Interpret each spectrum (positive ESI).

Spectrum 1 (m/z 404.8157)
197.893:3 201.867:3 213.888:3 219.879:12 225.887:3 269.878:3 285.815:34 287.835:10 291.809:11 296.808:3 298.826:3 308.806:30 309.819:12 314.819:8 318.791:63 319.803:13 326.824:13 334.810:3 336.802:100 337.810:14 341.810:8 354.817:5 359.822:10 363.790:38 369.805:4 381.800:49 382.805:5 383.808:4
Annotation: Likely inorganic or metal-containing ion. Estimated probability 0.80. Retention 7.9 min.

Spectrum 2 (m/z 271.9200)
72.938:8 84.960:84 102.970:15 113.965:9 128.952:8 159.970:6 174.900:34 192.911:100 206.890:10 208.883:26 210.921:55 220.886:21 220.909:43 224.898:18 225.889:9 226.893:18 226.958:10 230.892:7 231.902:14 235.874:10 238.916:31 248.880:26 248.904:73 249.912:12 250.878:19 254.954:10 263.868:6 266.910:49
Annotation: Likely inorganic or metal-containing ion. Estimated probability 0.80. Retention 7.9 min.

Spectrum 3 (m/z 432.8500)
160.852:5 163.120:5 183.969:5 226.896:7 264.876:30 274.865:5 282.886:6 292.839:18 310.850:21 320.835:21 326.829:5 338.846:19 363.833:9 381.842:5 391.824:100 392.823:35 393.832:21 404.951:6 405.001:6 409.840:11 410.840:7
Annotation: Likely inorganic or metal-containing ion. Estimated probability 0.80. Retention 7.9 min.

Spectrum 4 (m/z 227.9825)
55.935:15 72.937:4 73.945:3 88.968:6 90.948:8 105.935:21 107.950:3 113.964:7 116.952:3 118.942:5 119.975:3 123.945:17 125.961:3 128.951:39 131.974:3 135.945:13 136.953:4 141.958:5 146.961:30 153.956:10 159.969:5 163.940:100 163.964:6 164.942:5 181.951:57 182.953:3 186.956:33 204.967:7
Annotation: Likely inorganic or metal-containing ion. Estimated probability 0.80. Retention 7.9 min.

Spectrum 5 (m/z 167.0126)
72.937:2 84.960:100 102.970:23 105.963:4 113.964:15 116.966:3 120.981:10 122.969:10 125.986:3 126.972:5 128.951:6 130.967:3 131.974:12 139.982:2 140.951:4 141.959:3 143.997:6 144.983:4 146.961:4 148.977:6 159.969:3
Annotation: Likely inorganic or metal-containing ion. Estimated probability 0.80. Retention 8.0 min.

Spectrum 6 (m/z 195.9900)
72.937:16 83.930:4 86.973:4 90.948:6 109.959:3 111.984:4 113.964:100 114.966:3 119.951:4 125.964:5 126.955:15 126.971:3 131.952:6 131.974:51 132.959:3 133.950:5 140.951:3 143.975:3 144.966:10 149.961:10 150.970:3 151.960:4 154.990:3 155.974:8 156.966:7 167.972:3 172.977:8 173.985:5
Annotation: Likely inorganic or metal-containing ion. Estimated probability 0.80. Retention 8.0 min.

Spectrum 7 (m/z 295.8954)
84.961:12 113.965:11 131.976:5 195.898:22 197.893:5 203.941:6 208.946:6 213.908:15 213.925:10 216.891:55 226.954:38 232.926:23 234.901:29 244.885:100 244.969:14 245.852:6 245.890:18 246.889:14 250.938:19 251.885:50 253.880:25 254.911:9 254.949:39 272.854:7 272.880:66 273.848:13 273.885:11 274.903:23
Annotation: Likely inorganic or metal-containing ion. Estimated probability 0.80. Retention 8.0 min.

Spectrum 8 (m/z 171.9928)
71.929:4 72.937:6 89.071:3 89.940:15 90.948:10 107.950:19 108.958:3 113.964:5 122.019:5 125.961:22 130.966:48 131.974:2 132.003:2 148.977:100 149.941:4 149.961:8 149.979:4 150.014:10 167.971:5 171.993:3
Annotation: Likely inorganic or metal-containing ion. Estimated probability 0.80. Retention 8.0 min.

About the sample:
Acquired on: Q Exactive
Run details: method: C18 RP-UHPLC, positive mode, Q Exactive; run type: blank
Dataset: ONR HumanStudy
Repository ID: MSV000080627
